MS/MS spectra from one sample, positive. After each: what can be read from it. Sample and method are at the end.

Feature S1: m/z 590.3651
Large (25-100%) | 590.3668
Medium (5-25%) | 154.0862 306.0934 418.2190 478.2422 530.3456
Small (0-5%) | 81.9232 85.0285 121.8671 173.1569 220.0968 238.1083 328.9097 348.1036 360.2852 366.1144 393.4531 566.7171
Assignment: Precursor loses C2H4O2 to 530.3456. Low-mass fragments fit 85.0285 C4H5O2+. It comes off at 346 s.

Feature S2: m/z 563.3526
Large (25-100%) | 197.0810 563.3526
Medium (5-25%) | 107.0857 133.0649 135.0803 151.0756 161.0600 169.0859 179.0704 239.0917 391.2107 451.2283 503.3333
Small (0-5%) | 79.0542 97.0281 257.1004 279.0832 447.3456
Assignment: Precursor loses C2H4O2 to 503.3333. Low-mass fragments fit 107.0857 C8H11+. Tentative formulas, best first: C31H51N2O5S+ (score 0.43, explains 96%); C27H51N2O10+ (score 0.17, explains 92%). It comes off at 353 s.

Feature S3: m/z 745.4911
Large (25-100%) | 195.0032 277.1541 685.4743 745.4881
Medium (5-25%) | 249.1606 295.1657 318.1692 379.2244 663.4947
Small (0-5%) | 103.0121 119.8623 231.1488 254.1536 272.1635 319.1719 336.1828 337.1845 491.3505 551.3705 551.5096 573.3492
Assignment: Tentative formulas, best first: C35H75N2O10P2+ (score 0.12, explains 95%). It comes off at 353 s.

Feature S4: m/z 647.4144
Large (25-100%) | 647.4146 [C35H60NaO9+ precursor]
Medium (5-25%) | 217.1228 [C14H17O2+] 235.1330 [C14H19O3+] 263.1278 [C15H19O4+] 281.1376 475.2679 [C25H40NaO7+] 587.3920 [C33H56NaO7+]
Small (0-5%) | 82.9458 106.0352 121.1013 [C9H13+] 175.1124 [C12H15O+] 189.1279 [C13H17O+] 245.1171 [C15H17O3+] 253.1455 299.1473 [C13H24NaO6+] 337.6746 497.7489
Assignment: Tentative composition C35H60NaO9+. Estimated probability 0.76. It comes off at 355 s.

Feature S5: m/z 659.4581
Large (25-100%) | 599.4399 [C34H60N2NaO5+] 659.4573 [C36H64N2NaO7+ precursor]
Medium (5-25%) | 223.1444 [C12H19N2O2+] 269.1492 [C13H21N2O4+] 353.2073 381.2755 443.3242 [C25H44N2NaO3+] 465.3324 487.3166 [C26H44N2NaO5+] 577.4580
Small (0-5%) | 139.1232 205.1328 251.1402 252.1231 274.1451 292.1548 293.1582 331.2001 335.2000 335.2687 375.1903 547.3358 [C28H48N2NaO7+]
Assignment: Tentative composition C36H64N2NaO7+. This scan alone may not settle the call. Estimated probability 0.68. It comes off at 356 s.

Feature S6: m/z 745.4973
Large (25-100%) | 195.0030 [C3H9NaO6P+] 685.4780 [C36H71NaO8P+] 745.4963 [C38H75NaO10P+ precursor]
Medium (5-25%) | 249.1602 277.1542 [C11H27NaO4P+] 295.1655 379.2231 491.3455 [C24H53NaO6P+] 663.4955
Small (0-5%) | 165.1382 193.1308 318.0671 333.2180 606.5623 617.0717
Assignment: Tentative composition C38H75NaO10P+. Estimated probability 0.54. It comes off at 357 s.

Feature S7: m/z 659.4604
Large (25-100%) | 223.1445 [C12H19N2O2+] 599.4403 [C34H60N2NaO5+] 659.4612 [C36H64N2NaO7+ precursor]
Medium (5-25%) | 269.1494 [C13H21N2O4+] 333.1418 [C15H22N2NaO5+] 353.2077 381.2746 443.3240 [C25H44N2NaO3+] 465.3333 487.3145 [C26H44N2NaO5+] 577.4578
Small (0-5%) | 139.1231 [C8H15N2+] 205.1341 [C12H17N2O+] 241.1558 251.1397 334.1257 [C15H21NNaO6+] 335.1971 335.2697 357.2529 375.1889 [C18H28N2NaO5+] 417.2717 [C22H38N2NaO4+] 547.3345 [C28H48N2NaO7+]
Assignment: Tentative composition C36H64N2NaO7+. Estimated probability 0.59. It comes off at 359 s.

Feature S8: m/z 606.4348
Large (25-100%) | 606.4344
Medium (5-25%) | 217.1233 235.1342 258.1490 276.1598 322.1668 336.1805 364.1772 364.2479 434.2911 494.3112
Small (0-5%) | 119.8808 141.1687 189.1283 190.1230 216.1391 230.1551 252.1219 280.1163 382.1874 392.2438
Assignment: Tentative formulas, best first: C35H60NO7+ (score 0.26, explains 93%). It comes off at 361 s.

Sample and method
Source: Bacillus subtilis
Mass spectrometer: Q Exactive
Preparation in this study: Cultures in LB at 30 C for 18 h; cells quenched in cold methanol, sonicated, dried, resuspended in 50% methanol with 1% formic acid; C18 Kinetex column, Q-Exactive positive DDA, resolution 17,500.
Study design: Bacillus subtilis ALBA01 was compared before (pre-ST) and after (post-ST) coculture with the soil fungus Setophoma terrestris, along with a B. subtilis 3610 wild type and a surfactin (srfAA) knockout. Cells and cell-free supernatants were profiled by LC-MS/MS to find metabolite differences, notably lipopeptides.
Medium: LB
Data set: Bacilus subtilis fungus interaction II
Keywords: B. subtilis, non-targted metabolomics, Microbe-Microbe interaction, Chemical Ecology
